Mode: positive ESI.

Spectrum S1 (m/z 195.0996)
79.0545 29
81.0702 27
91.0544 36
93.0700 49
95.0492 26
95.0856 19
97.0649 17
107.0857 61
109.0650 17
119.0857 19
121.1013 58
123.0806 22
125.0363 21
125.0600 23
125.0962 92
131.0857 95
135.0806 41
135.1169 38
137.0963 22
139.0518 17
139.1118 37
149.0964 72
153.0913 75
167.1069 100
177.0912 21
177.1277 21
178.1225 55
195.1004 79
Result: Tentative composition C9H16NaO3+. This spectrum alone may not be enough to confirm it. RT 370 s.
Peaks:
- 195.1004 C9H16NaO3+ precursor
- 153.0913 C9H13O2+ (H3NaO lost)
- 137.0963 C9H13O+ (H3NaO2 lost)
- 135.0806 C9H11O+ (H5NaO2 lost)
- 125.0962 C8H13O+ (CH3NaO2 lost)
- 125.0600 C7H9O2+ (C2H7NaO lost)
- 123.0806 C8H11O+ (CH5NaO2 lost)
- 121.1013 C9H13+ (H3NaO3 lost)
- 119.0857 C9H11+ (H5NaO3 lost)
- 109.0650 C7H9O+ (C2H7NaO2 lost)
- 107.0857 C8H11+ (CH5NaO3 lost)
- 97.0649 C6H9O+ (C3H7NaO2 lost)
- 95.0856 C7H11+
- 95.0492 C6H7O+
- 93.0700 C7H9+
- 91.0544 C7H7+
- 81.0702 C6H9+
- 79.0545 C6H7+

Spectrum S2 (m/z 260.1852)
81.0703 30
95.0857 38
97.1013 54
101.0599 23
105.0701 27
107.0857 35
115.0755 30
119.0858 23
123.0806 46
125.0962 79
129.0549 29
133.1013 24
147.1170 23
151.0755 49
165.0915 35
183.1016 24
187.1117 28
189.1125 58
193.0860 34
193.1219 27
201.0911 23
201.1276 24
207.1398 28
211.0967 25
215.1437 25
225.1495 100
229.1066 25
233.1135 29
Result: Tentative composition C13H26NO4+. RT 370 s.
Peaks:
- 225.1495 C13H21O3+ (H2O + NH3 lost)
- 193.1219 C12H17O2+ (CH9NO2 lost)
- 189.1125 C9H17O4+ (C4H9N lost)
- 183.1016 C10H15O3+ (C3H11NO lost)
- 165.0915 C10H13O2+ (C3H13NO2 lost)
- 147.1170 C11H15+
- 133.1013 C10H13+
- 129.0549 C6H9O3+
- 125.0962 C8H13O+
- 123.0806 C8H11O+
- 119.0858 C9H11+
- 115.0755 C6H11O2+
- 107.0857 C8H11+
- 105.0701 C8H9+
- 101.0599 C5H9O2+
- 97.1013 C7H13+
- 95.0857 C7H11+
- 81.0703 C6H9+

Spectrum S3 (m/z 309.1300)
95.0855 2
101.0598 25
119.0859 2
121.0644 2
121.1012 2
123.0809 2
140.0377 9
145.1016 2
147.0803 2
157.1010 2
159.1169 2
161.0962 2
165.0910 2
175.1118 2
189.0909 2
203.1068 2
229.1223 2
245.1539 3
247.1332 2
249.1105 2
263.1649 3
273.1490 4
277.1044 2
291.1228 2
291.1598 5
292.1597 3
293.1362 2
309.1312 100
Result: Low-mass fragments fit 159.1169 C12H15+, 157.1010 C12H13+, 145.1016 C11H13+, 123.0809 C8H11O+, 121.1012 C9H13+, 119.0859 C9H11+, 95.0855 C7H11+. No confident formula. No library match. RT 373 s.

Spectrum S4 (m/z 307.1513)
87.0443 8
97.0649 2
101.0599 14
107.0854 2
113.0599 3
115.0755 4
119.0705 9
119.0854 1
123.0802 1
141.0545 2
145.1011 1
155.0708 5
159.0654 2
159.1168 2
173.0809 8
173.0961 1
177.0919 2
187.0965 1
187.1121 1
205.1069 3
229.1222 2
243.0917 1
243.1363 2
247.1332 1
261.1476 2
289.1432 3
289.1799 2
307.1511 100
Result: Tentative composition C15H24NaO5+. A better scan would help confirm this. RT 373 s.
Peaks:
- 307.1511 C15H24NaO5+ precursor
- 261.1476 C14H22NaO3+ (CH2O2 lost)
- 247.1332 C15H19O3+ (H5NaO2 lost)
- 243.1363 C14H20NaO2+ (CH2O2 + H2O lost)
- 229.1222 C15H17O2+ (H7NaO3 lost)
- 205.1069 C9H17O5+
- 187.1121 C13H15O+
- 187.0965 C9H15O4+
- 177.0919 C11H13O2+
- 173.0961 C12H13O+
- 173.0809 C8H13O4+
- 159.1168 C12H15+
- 159.0654 C7H11O4+
- 155.0708 C8H11O3+
- 145.1011 C11H13+
- 141.0545 C7H9O3+
- 123.0802 C8H11O+
- 119.0854 C9H11+
- 119.0705 C5H11O3+
- 115.0755 C6H11O2+
- 113.0599 C6H9O2+
- 107.0854 C8H11+
- 101.0599 C5H9O2+
- 97.0649 C6H9O+
- 87.0443 C4H7O2+

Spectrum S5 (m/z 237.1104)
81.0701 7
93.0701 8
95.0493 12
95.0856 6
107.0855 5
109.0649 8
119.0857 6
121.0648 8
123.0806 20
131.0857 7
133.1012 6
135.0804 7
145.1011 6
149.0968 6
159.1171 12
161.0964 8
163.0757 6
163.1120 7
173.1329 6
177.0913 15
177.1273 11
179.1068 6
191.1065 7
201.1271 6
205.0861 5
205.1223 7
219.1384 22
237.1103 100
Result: Tentative composition C11H18NaO4+. RT 374 s.
Peaks:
- 237.1103 C11H18NaO4+ precursor
- 179.1068 C11H15O2+ (H3NaO2 lost)
- 177.0913 C11H13O2+ (H5NaO2 lost)
- 163.1120 C11H15O+ (H3NaO3 lost)
- 163.0757 C10H11O2+ (CH7NaO2 lost)
- 161.0964 C11H13O+ (H5NaO3 lost)
- 149.0968 C10H13O+ (CH5NaO3 lost)
- 145.1011 C11H13+ (H5NaO4 lost)
- 135.0804 C9H11O+
- 133.1012 C10H13+
- 131.0857 C10H11+
- 123.0806 C8H11O+
- 121.0648 C8H9O+
- 119.0857 C9H11+
- 109.0649 C7H9O+
- 107.0855 C8H11+
- 95.0856 C7H11+
- 95.0493 C6H7O+
- 93.0701 C7H9+
- 81.0701 C6H9+

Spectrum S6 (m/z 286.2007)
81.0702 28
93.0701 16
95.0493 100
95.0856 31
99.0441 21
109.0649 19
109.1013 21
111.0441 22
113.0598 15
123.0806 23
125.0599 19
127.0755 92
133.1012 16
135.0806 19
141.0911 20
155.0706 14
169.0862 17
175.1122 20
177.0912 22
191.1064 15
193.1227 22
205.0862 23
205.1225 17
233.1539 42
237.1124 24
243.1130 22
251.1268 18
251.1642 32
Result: Tentative composition C15H28NO4+. RT 375 s.
Peaks:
- 251.1642 C15H23O3+ (H2O + NH3 lost)
- 233.1539 C15H21O2+ (2 H2O + NH3 lost)
- 205.1225 C13H17O2+ (C2H11NO2 lost)
- 193.1227 C12H17O2+ (C3H11NO2 lost)
- 191.1064 C12H15O2+ (C3H13NO2 lost)
- 175.1122 C12H15O+
- 169.0862 C9H13O3+
- 155.0706 C8H11O3+
- 141.0911 C8H13O2+
- 135.0806 C9H11O+
- 133.1012 C10H13+
- 127.0755 C7H11O2+
- 125.0599 C7H9O2+
- 123.0806 C8H11O+
- 113.0598 C6H9O2+
- 111.0441 C6H7O2+
- 109.1013 C8H13+
- 109.0649 C7H9O+
- 99.0441 C5H7O2+
- 95.0856 C7H11+
- 95.0493 C6H7O+
- 93.0701 C7H9+
- 81.0702 C6H9+

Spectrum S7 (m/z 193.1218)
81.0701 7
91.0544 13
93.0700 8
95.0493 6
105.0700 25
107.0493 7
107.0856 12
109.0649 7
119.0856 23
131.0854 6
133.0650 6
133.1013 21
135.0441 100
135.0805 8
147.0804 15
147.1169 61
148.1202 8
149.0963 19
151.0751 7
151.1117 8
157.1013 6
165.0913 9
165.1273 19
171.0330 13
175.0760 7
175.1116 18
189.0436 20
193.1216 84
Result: Tentatively Jasmonic acid, CCC=CCC1C(=O)CCC1CC(=O)O or a related isomer (C12H18O3, [M+H-H2O]+). RT 376 s.
Structure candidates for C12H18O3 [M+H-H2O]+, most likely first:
- 0.13 Jasmonic acid, CCC=CCC1C(=O)CCC1CC(=O)O
- 0.87 not listed
Peaks:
- 193.1216 C12H17O2+ precursor
- 175.1116 C12H15O+ (H2O lost)
- 165.1273 C11H17O+ (CO lost)
- 165.0913 C10H13O2+ (C2H4 lost)
- 157.1013 C12H13+ (2 H2O lost)
- 151.1117 C10H15O+ (C2H2O lost)
- 151.0751 C9H11O2+ (C3H6 lost)
- 149.0963 C10H13O+ (C2H4O lost)
- 147.1169 C11H15+ (CH2O2 lost)
- 147.0804 C10H11O+ (C2H6O lost)
- 135.0805 C9H11O+ (C3H6O lost)
- 135.0441 C8H7O2+ (C4H10 lost)
- 133.1013 C10H13+ (C2H4O2 lost)
- 133.0650 C9H9O+ (C3H8O lost)
- 131.0854 C10H11+ (C2H6O2 lost)
- 119.0856 C9H11+ (C3H6O2 lost)
- 109.0649 C7H9O+ (C5H8O lost)
- 107.0856 C8H11+ (C4H6O2 lost)
- 107.0493 C7H7O+ (C5H10O lost)
- 105.0700 C8H9+ (C4H8O2 lost)
- 95.0493 C6H7O+ (C6H10O lost)
- 93.0700 C7H9+
- 91.0544 C7H7+
- 81.0701 C6H9+

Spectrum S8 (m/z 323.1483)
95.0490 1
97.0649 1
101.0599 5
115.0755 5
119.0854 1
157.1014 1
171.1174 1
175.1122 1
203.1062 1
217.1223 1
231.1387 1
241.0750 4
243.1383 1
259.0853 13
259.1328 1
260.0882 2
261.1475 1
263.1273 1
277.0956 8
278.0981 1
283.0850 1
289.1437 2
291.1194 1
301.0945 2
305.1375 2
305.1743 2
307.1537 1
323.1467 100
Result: Mass differences fit H2O to 305.1375. Low-mass fragments fit 171.1174 C13H15+, 157.1014 C12H13+, 119.0854 C9H11+. No confident formula. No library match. RT 377 s.

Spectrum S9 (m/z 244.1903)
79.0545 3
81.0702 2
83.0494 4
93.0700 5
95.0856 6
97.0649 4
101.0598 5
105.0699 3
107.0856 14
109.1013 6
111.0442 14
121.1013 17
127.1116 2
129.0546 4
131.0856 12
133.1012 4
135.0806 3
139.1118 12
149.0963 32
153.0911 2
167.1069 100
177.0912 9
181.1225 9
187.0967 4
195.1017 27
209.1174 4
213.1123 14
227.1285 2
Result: Tentative composition C13H26NO3+. RT 378 s.
Peaks:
- 181.1225 C11H17O2+ (C2H9NO lost)
- 167.1069 C10H15O2+ (C3H11NO lost)
- 149.0963 C10H13O+ (C3H13NO2 lost)
- 139.1118 C9H15O+
- 133.1012 C10H13+
- 131.0856 C10H11+
- 129.0546 C6H9O3+
- 121.1013 C9H13+
- 111.0442 C6H7O2+
- 109.1013 C8H13+
- 107.0856 C8H11+
- 101.0598 C5H9O2+
- 95.0856 C7H11+
- 93.0700 C7H9+

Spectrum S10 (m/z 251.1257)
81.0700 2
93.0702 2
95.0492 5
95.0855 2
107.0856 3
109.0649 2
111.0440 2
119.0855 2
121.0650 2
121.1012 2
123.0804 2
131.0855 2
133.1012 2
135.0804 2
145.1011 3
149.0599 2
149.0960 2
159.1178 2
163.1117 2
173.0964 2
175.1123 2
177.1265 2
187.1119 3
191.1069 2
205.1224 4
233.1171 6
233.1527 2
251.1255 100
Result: C12H20NaO4+; most likely C12H20O4 as [M+Na]+. No structure assigned. RT 378 s.
Peaks:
- 251.1255 C12H20NaO4+ precursor
- 191.1069 C12H15O2+ (H5NaO2 lost)
- 177.1265 C12H17O+ (H3NaO3 lost)
- 175.1123 C12H15O+ (H5NaO3 lost)
- 173.0964 C12H13O+ (H7NaO3 lost)
- 163.1117 C11H15O+ (CH5NaO3 lost)
- 159.1178 C12H15+ (H5NaO4 lost)
- 149.0960 C10H13O+
- 149.0599 C9H9O2+
- 145.1011 C11H13+
- 135.0804 C9H11O+
- 133.1012 C10H13+
- 131.0855 C10H11+
- 123.0804 C8H11O+
- 121.1012 C9H13+
- 121.0650 C8H9O+
- 119.0855 C9H11+
- 111.0440 C6H7O2+
- 109.0649 C7H9O+
- 107.0856 C8H11+
- 95.0855 C7H11+
- 95.0492 C6H7O+
- 93.0702 C7H9+
- 81.0700 C6H9+

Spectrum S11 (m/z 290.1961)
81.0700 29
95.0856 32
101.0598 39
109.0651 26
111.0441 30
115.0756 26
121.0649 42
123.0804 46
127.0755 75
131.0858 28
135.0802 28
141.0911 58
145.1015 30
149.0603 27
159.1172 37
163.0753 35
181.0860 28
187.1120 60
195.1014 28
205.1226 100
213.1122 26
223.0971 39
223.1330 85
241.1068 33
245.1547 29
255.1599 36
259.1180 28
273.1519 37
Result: Tentative composition C14H28NO5+. RT 378 s.
Peaks:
- 255.1599 C14H23O4+ (H2O + NH3 lost)
- 223.1330 C13H19O3+ (CH9NO2 lost)
- 213.1122 C11H17O4+ (C3H11NO lost)
- 205.1226 C13H17O2+ (CH11NO3 lost)
- 195.1014 C11H15O3+ (C3H13NO2 lost)
- 187.1120 C13H15O+
- 159.1172 C12H15+
- 149.0603 C9H9O2+
- 145.1015 C11H13+
- 141.0911 C8H13O2+
- 135.0802 C9H11O+
- 131.0858 C10H11+
- 127.0755 C7H11O2+
- 123.0804 C8H11O+
- 121.0649 C8H9O+
- 115.0756 C6H11O2+
- 111.0441 C6H7O2+
- 109.0651 C7H9O+
- 101.0598 C5H9O2+
- 95.0856 C7H11+
- 81.0700 C6H9+

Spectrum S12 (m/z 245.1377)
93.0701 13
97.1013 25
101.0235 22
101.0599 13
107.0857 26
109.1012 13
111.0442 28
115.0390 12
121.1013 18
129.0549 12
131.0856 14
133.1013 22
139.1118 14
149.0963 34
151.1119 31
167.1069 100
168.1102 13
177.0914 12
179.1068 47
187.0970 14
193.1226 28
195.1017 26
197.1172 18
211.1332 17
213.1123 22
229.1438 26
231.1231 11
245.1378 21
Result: Composition C12H21O5+; not identified further. A better scan would help confirm this. RT 380 s.
Peaks:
- 245.1378 C12H21O5+ precursor
- 231.1231 C11H19O5+ (CH2 lost)
- 213.1123 C11H17O4+ (CH4O lost)
- 197.1172 C11H17O3+ (CH4O2 lost)
- 195.1017 C11H15O3+ (CH6O2 lost)
- 187.0970 C9H15O4+ (C3H6O lost)
- 179.1068 C11H15O2+ (CH6O3 lost)
- 177.0914 C11H13O2+ (CH8O3 lost)
- 167.1069 C10H15O2+ (C2H6O3 lost)
- 151.1119 C10H15O+ (C2H6O4 lost)
- 149.0963 C10H13O+ (C2H8O4 lost)
- 139.1118 C9H15O+
- 133.1013 C10H13+
- 131.0856 C10H11+
- 129.0549 C6H9O3+
- 121.1013 C9H13+
- 115.0390 C5H7O3+
- 111.0442 C6H7O2+
- 109.1012 C8H13+
- 107.0857 C8H11+
- 101.0599 C5H9O2+
- 101.0235 C4H5O3+
- 97.1013 C7H13+
- 93.0701 C7H9+

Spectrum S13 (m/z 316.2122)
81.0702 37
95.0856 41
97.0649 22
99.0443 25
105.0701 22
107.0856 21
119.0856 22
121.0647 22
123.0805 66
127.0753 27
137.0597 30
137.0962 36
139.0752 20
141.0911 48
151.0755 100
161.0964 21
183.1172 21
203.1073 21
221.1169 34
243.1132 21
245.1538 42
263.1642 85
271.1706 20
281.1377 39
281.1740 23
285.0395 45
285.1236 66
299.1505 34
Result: Tentative composition C16H30NO5+. RT 380 s.
Structure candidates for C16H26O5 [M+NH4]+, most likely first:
- 0.24 Artemether, COC1OC2OC3(C)CCC4C(C)CCC(C1C)C24OO3
- 0.06 CCCCCCC(O)C1CC(O)C2=C(O1)C(O)CCC2=O
- 0.04 C=C(C)C(CCC(C)(O)C1CC=C(C(=O)OC)CC1)OO
- 0.66 not listed
Peaks:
- 281.1740 C16H25O4+ (H2O + NH3 lost)
- 263.1642 C16H23O3+ (2 H2O + NH3 lost)
- 245.1538 C16H21O2+ (H9NO3 lost)
- 221.1169 C13H17O3+ (C3H13NO2 lost)
- 203.1073 C13H15O2+
- 183.1172 C14H15+
- 161.0964 C11H13O+
- 151.0755 C9H11O2+
- 141.0911 C8H13O2+
- 139.0752 C8H11O2+
- 137.0962 C9H13O+
- 137.0597 C8H9O2+
- 127.0753 C7H11O2+
- 123.0805 C8H11O+
- 121.0647 C8H9O+
- 119.0856 C9H11+
- 107.0856 C8H11+
- 105.0701 C8H9+
- 99.0443 C5H7O2+
- 97.0649 C6H9O+
- 95.0856 C7H11+
- 81.0702 C6H9+

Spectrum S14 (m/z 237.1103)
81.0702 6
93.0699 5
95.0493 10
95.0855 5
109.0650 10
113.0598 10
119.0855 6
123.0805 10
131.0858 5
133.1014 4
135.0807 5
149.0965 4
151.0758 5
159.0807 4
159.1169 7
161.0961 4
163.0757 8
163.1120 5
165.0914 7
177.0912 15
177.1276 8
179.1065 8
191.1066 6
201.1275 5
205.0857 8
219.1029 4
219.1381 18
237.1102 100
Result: Tentative composition C11H18NaO4+. RT 380 s.
Peaks:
- 237.1102 C11H18NaO4+ precursor
- 179.1065 C11H15O2+ (H3NaO2 lost)
- 177.0912 C11H13O2+ (H5NaO2 lost)
- 165.0914 C10H13O2+ (CH5NaO2 lost)
- 163.1120 C11H15O+ (H3NaO3 lost)
- 163.0757 C10H11O2+ (CH7NaO2 lost)
- 161.0961 C11H13O+ (H5NaO3 lost)
- 159.0807 C11H11O+ (H7NaO3 lost)
- 151.0758 C9H11O2+ (C2H7NaO2 lost)
- 149.0965 C10H13O+ (CH5NaO3 lost)
- 135.0807 C9H11O+
- 133.1014 C10H13+
- 131.0858 C10H11+
- 123.0805 C8H11O+
- 119.0855 C9H11+
- 113.0598 C6H9O2+
- 109.0650 C7H9O+
- 95.0855 C7H11+
- 95.0493 C6H7O+
- 93.0699 C7H9+
- 81.0702 C6H9+

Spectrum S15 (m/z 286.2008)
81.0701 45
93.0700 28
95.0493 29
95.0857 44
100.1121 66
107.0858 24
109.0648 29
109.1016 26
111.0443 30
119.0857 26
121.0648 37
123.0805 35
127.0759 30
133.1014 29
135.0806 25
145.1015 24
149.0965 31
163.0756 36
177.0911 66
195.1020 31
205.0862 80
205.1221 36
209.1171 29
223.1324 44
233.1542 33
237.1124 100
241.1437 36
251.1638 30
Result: Tentative composition C15H28NO4+. A better scan would help confirm this. RT 381 s.
Peaks:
- 251.1638 C15H23O3+ (H2O + NH3 lost)
- 241.1437 C13H21O4+ (C2H7N lost)
- 233.1542 C15H21O2+ (2 H2O + NH3 lost)
- 223.1324 C13H19O3+ (C2H9NO lost)
- 209.1171 C12H17O3+ (C3H11NO lost)
- 205.1221 C13H17O2+ (C2H11NO2 lost)
- 149.0965 C10H13O+
- 145.1015 C11H13+
- 135.0806 C9H11O+
- 133.1014 C10H13+
- 127.0759 C7H11O2+
- 123.0805 C8H11O+
- 121.0648 C8H9O+
- 119.0857 C9H11+
- 111.0443 C6H7O2+
- 109.1016 C8H13+
- 109.0648 C7H9O+
- 107.0858 C8H11+
- 100.1121 C6H14N+
- 95.0857 C7H11+
- 95.0493 C6H7O+
- 93.0700 C7H9+
- 81.0701 C6H9+

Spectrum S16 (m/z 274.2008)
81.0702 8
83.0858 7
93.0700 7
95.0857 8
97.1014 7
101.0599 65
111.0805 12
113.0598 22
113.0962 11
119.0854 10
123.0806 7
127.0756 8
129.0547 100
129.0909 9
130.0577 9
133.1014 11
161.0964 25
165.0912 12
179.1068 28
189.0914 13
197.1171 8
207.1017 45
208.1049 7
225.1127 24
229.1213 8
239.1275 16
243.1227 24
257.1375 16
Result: Low-mass fragments fit 127.0756 C7H11O2+, 97.1014 C7H13+, 95.0857 C7H11+, 83.0858 C6H11+, 81.0702 C6H9+. No confident formula. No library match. RT 382 s.

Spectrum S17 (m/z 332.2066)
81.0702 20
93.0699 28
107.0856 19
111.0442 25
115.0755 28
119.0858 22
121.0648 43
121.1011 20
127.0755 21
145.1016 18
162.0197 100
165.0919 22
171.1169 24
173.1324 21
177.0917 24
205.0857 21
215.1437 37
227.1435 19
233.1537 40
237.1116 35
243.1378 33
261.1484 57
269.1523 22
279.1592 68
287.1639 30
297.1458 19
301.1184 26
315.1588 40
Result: Tentative composition C16H30NO6+. This spectrum alone may not be enough to confirm it. RT 383 s.
Peaks:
- 279.1592 C16H23O4+ (2 H2O + NH3 lost)
- 261.1484 C16H21O3+ (H9NO3 lost)
- 243.1378 C16H19O2+ (H11NO4 lost)
- 237.1116 C13H17O4+ (C3H13NO2 lost)
- 233.1537 C15H21O2+ (CH9NO4 lost)
- 215.1437 C15H19O+
- 177.0917 C11H13O2+
- 173.1324 C13H17+
- 171.1169 C13H15+
- 165.0919 C10H13O2+
- 145.1016 C11H13+
- 127.0755 C7H11O2+
- 121.1011 C9H13+
- 121.0648 C8H9O+
- 119.0858 C9H11+
- 115.0755 C6H11O2+
- 111.0442 C6H7O2+
- 107.0856 C8H11+
- 93.0699 C7H9+
- 81.0702 C6H9+

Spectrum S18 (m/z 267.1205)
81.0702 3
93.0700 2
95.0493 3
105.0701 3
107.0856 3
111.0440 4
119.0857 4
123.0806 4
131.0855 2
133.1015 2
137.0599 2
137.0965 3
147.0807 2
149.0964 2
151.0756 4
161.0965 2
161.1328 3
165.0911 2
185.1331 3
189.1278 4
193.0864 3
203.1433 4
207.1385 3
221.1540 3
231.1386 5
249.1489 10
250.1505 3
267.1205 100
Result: Tentative composition C12H20NaO5+. RT 383 s.
Peaks:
- 267.1205 C12H20NaO5+ precursor
- 193.0864 C11H13O3+ (CH7NaO2 lost)
- 165.0911 C10H13O2+
- 161.0965 C11H13O+
- 151.0756 C9H11O2+
- 149.0964 C10H13O+
- 147.0807 C10H11O+
- 137.0965 C9H13O+
- 137.0599 C8H9O2+
- 133.1015 C10H13+
- 131.0855 C10H11+
- 123.0806 C8H11O+
- 119.0857 C9H11+
- 111.0440 C6H7O2+
- 107.0856 C8H11+
- 105.0701 C8H9+
- 95.0493 C6H7O+
- 93.0700 C7H9+
- 81.0702 C6H9+

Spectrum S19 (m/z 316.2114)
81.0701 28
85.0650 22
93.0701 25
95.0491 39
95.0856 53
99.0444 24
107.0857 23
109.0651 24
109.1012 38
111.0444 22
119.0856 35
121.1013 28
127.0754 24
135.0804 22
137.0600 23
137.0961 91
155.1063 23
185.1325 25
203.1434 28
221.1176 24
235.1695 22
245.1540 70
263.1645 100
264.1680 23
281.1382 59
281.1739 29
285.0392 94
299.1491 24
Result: Tentative composition C16H30NO5+. RT 385 s.
Peaks:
- 281.1739 C16H25O4+ (H2O + NH3 lost)
- 263.1645 C16H23O3+ (2 H2O + NH3 lost)
- 245.1540 C16H21O2+ (H9NO3 lost)
- 235.1695 C15H23O2+ (CH7NO3 lost)
- 221.1176 C13H17O3+ (C3H13NO2 lost)
- 203.1434 C14H19O+
- 185.1325 C14H17+
- 155.1063 C9H15O2+
- 137.0961 C9H13O+
- 137.0600 C8H9O2+
- 135.0804 C9H11O+
- 127.0754 C7H11O2+
- 121.1013 C9H13+
- 119.0856 C9H11+
- 111.0444 C6H7O2+
- 109.1012 C8H13+
- 109.0651 C7H9O+
- 107.0857 C8H11+
- 99.0444 C5H7O2+
- 95.0856 C7H11+
- 95.0491 C6H7O+
- 93.0701 C7H9+
- 85.0650 C5H9O+
- 81.0701 C6H9+

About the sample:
Source given for the study: environmental samples
Instrument: Q Exactive
Preparation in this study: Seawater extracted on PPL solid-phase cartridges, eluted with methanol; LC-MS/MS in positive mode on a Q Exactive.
Extract: PPL solid-phase extraction
Method: positive mode
Material: seawater dissolved organic matter
Dataset: Marine DOM Hawaii K-Bay Survey
